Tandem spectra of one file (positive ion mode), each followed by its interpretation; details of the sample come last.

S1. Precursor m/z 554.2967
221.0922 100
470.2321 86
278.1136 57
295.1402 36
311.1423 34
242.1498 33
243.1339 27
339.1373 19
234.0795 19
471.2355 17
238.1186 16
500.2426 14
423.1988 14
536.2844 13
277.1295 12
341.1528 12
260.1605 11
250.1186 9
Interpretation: Unassigned. RT = 2.9 min

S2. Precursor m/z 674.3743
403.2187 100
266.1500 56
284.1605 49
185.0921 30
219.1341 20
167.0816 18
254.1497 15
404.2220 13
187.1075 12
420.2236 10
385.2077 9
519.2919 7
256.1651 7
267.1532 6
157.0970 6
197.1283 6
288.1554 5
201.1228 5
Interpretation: Small ions: 167.0816 C8H11N2O2+, 157.0970 C7H13N2O2+. RT = 2.2 min

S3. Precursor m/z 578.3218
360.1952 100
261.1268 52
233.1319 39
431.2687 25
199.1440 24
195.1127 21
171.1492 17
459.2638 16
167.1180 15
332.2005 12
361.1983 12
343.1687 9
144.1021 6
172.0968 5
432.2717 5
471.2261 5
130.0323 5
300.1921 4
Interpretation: Small ions: 172.0968 C8H14NO3+, 171.1492 C9H19N2O+, 167.1180 C9H15N2O+, 144.1021 C7H14NO2+. RT = 2.7 min

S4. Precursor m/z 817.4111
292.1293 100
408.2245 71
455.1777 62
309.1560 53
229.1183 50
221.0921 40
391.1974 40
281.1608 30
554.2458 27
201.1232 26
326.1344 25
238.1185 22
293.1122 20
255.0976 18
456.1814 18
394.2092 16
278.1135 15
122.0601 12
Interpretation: Best ion formula, uncertain: C38H57N8O12+. Estimated probability 0.72. RT = 3.8 min.
Fragment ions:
- 554.2458 C24H36N5O10+
- 394.2092 C18H28N5O5+
- 326.1344 C14H20N3O6+
- 309.1560 C14H21N4O4+
- 293.1122 C12H15N5O4+•
- 292.1293 C14H18N3O4+
- 278.1135 C13H16N3O4+
- 255.0976 C11H15N2O5+
- 238.1185 C11H16N3O3+
- 229.1183 C10H17N2O4+
- 221.0921 C11H13N2O3+
- 201.1232 C9H17N2O3+
- 122.0601 C7H8NO+

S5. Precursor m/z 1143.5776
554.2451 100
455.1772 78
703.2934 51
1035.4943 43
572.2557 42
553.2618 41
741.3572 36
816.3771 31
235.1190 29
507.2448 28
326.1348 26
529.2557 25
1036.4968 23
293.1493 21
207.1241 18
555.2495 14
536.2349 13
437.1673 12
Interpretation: No confident match or formula. RT = 4.1 min

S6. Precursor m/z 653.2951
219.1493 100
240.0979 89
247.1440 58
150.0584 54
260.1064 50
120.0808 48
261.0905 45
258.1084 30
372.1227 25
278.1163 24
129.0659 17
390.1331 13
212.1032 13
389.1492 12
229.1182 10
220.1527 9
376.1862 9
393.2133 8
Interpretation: Best ion formula, uncertain: C29H45N6O9S+. Estimated probability 0.56. RT = 2.4 min.
Fragment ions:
- 390.1331 C15H24N3O7S+
- 389.1492 C15H25N4O6S+
- 372.1227 C15H22N3O6S+
- 258.1084 C10H16N3O5+
- 247.1440 C14H19N2O2+
- 240.0979 C10H14N3O4+
- 229.1182 C10H17N2O4+
- 219.1493 C13H19N2O+
- 212.1032 C9H14N3O3+
- 150.0584 C5H12NO2S+
- 129.0659 C5H9N2O2+
- 120.0808 C8H10N+

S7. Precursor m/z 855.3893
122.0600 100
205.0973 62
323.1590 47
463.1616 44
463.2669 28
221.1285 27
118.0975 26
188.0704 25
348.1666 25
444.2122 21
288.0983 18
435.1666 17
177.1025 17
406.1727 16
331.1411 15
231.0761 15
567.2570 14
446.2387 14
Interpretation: Small ions: 122.0600 C7H8NO+, 118.0975 C4H12N3O+. RT = 3.7 min

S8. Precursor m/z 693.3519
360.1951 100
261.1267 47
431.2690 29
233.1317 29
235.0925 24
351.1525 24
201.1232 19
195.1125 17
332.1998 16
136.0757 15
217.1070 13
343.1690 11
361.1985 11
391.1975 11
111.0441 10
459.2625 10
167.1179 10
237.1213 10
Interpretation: Small ions: 167.1179 C9H15N2O+, 136.0757 C8H10NO+, 111.0441 C6H7O2+. RT = 2.7 min

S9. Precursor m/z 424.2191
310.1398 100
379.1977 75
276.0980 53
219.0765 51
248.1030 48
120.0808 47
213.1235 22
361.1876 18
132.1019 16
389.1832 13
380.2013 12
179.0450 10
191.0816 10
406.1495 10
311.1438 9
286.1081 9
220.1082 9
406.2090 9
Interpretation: Mass differences fit H2O + NH3 to 389.1832, CH3NO to 379.1977. Small ions: 132.1019 C6H14NO2+, 120.0808 C8H10N+. RT = 2.9 min

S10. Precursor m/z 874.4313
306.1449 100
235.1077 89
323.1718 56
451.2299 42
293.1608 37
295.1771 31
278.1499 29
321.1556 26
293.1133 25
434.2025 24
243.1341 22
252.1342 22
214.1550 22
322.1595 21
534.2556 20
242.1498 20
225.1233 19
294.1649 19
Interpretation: No annotation. RT = 3.4 min

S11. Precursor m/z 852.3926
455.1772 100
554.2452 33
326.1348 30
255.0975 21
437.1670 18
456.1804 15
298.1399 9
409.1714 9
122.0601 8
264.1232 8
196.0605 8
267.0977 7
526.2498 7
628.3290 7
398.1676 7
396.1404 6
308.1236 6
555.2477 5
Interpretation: Best ion formula, uncertain: C40H54N9O12+. This ion alone may not settle the call. Estimated probability 0.50. RT = 3.5 min.
Fragment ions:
- 554.2452 C24H36N5O10+
- 326.1348 C14H20N3O6+
- 308.1236 C14H18N3O5+
- 298.1399 C13H20N3O5+
- 267.0977 C12H15N2O5+
- 264.1232 C14H18NO4+
- 255.0975 C11H15N2O5+
- 196.0605 C9H10NO4+
- 122.0601 C7H8NO+

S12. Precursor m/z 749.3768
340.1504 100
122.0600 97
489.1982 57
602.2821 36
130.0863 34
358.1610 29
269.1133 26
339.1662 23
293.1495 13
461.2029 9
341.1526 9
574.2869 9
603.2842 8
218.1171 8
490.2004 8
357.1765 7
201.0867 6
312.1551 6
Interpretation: Small ions: 130.0863 C6H12NO2+, 122.0600 C7H8NO+. RT = 3.6 min

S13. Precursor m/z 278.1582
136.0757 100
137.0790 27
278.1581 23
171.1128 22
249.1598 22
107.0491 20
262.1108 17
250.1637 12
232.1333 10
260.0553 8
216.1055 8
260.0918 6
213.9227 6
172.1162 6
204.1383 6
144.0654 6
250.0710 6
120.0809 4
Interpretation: Best ion formula, uncertain: C15H21N2O3+. The selected precursor is its M+1 isotope peak. Estimated probability 0.81. RT = 2.2 min

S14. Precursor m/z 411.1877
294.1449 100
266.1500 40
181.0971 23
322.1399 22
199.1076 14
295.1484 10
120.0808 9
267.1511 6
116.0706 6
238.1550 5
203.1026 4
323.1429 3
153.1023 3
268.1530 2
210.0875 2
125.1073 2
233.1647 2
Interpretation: Best ion formula, uncertain: C18H27N4O7+. Estimated probability 0.56. RT = 3.0 min.
Fragment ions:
- 322.1399 C15H20N3O5+
- 294.1449 C14H20N3O4+
- 266.1500 C13H20N3O3+
- 238.1550 C12H20N3O2+
- 199.1076 C9H15N2O3+
- 181.0971 C9H13N2O2+
- 120.0808 C8H10N+
- 116.0706 C5H10NO2+

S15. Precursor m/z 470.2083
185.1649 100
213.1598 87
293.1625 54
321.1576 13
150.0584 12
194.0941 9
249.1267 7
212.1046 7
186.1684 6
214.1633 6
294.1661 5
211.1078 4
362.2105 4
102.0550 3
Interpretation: Tentative formulas, best first: C23H33N3NaO4S+ (score 0.13, explains 96%). RT = 3.1 min

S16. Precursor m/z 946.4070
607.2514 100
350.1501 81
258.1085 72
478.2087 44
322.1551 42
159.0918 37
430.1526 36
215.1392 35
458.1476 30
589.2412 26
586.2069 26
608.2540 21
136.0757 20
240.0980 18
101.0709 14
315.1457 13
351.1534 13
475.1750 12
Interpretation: Small ions: 159.0918 C10H11N2+, 136.0757 C8H10NO+, 101.0709 C4H9N2O+. RT = 3.5 min

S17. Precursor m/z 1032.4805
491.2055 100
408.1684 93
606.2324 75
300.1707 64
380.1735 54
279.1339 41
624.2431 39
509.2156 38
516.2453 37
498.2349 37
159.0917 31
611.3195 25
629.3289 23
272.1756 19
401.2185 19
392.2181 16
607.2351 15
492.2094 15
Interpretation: Small ions: 159.0917 C10H11N2+. RT = 4.7 min

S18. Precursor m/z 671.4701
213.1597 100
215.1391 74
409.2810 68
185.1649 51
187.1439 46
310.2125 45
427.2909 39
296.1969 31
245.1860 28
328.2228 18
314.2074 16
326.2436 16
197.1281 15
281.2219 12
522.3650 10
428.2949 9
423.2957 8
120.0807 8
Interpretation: Best ion formula, uncertain: C33H63N6O8+. Estimated probability 0.57. RT = 4.2 min.
Fragment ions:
- 522.3650 C27H48N5O5+
- 427.2909 C21H39N4O5+
- 328.2228 C16H30N3O4+
- 326.2436 C17H32N3O3+
- 314.2074 C15H28N3O4+
- 310.2125 C16H28N3O3+
- 296.1969 C15H26N3O3+
- 281.2219 C16H29N2O2+
- 245.1860 C12H25N2O3+
- 215.1391 C10H19N2O3+
- 213.1597 C11H21N2O2+
- 197.1281 C10H17N2O2+
- 187.1439 C9H19N2O2+
- 185.1649 C10H21N2O+
- 120.0807 C8H10N+

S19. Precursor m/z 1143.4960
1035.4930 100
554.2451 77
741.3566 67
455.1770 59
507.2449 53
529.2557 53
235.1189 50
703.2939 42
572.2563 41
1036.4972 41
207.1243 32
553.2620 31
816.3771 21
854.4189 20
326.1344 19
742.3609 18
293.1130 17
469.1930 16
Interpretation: No annotation. RT = 4.1 min

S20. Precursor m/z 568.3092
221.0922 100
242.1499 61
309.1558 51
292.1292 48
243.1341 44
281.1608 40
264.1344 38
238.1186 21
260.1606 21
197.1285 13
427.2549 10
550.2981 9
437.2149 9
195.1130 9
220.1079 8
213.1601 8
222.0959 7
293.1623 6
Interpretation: Ion C25H42N7O8+, likely [M+H]+ of C25H41N7O8; structure open. Estimated probability 0.71. RT = 3.0 min.
Fragment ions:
- 550.2981 C25H40N7O7+
- 437.2149 C19H29N6O6+
- 427.2549 C20H35N4O6+
- 292.1292 C14H18N3O4+
- 264.1344 C13H18N3O3+
- 260.1606 C11H22N3O4+
- 243.1341 C11H19N2O4+
- 242.1499 C11H20N3O3+
- 238.1186 C11H16N3O3+
- 221.0922 C11H13N2O3+
- 220.1079 C11H14N3O2+
- 213.1601 C11H21N2O2+
- 197.1285 C10H17N2O2+
- 195.1130 C10H15N2O2+

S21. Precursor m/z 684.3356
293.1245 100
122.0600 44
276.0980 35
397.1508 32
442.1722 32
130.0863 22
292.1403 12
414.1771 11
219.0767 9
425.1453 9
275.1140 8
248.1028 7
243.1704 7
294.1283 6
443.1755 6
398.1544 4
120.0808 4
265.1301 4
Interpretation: Small ions: 130.0863 C6H12NO2+, 122.0600 C7H8NO+. RT = 3.7 min

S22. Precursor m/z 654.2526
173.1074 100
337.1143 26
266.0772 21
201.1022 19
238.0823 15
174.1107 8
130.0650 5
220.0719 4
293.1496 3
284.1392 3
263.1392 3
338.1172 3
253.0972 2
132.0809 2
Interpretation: Tentative formulas, best first: C30H36N7O10+ (score 0.10, explains 100%). Small ions: 173.1074 C11H13N2+. RT = 3.6 min

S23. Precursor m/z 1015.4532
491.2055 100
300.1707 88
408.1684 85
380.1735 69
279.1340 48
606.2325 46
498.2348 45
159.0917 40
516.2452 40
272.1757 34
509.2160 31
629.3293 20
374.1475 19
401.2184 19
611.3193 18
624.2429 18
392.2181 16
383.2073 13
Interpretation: Small ions: 159.0917 C10H11N2+. RT = 4.7 min

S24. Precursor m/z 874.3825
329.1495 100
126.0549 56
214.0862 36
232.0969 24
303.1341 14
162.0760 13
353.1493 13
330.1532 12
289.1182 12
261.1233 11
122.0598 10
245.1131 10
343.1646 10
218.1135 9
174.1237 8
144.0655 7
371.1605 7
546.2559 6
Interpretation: Small ions: 174.1237 C7H16N3O2+, 144.0655 C6H10NO3+, 126.0549 C6H8NO2+, 122.0598 C7H8NO+. RT = 2.2 min

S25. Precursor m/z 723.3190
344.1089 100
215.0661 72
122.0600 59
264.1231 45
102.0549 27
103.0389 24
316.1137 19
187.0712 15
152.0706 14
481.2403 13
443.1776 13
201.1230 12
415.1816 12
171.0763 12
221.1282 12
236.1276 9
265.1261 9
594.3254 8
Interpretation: Small ions: 171.0763 C7H11N2O3+, 152.0706 C8H10NO2+, 122.0600 C7H8NO+, 103.0389 C4H7O3+, 102.0549 C4H8NO2+. RT = 3.3 min

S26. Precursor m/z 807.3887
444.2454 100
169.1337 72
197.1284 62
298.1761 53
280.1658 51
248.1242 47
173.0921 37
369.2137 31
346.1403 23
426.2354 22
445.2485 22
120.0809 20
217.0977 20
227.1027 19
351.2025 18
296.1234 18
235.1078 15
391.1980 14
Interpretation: Small ions: 173.0921 C7H13N2O3+, 169.1337 C9H17N2O+, 120.0809 C8H10N+. RT = 2.3 min

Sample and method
Organism: Tumebacillus sp. BK434
MS platform: Q Exactive
Sample: extract: methanol-water (1:1); material: culture supernatant; medium: R2A; method: C18 reverse phase, positive mode, Q Exactive; strain: Tumebacillus sp. BK434
Project: Populus trees 153 microbial isolates
